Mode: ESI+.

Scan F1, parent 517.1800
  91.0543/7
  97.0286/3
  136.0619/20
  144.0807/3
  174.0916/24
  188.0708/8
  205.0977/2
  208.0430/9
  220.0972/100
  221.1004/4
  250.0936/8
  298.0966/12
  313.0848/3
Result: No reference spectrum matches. No formula scored well. Small ions: 136.0619 C5H6N5+, 91.0543 C7H7+. Eluted at 1.2 min.

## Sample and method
Sample origin: Homo sapiens
Mass spectrometer: Q Exactive
Sample: method: C18 positive ESI, Q Exactive; clinical group: healthy; extract: methanol; material: urine
Dataset: Amerindians UrbanizationGradient
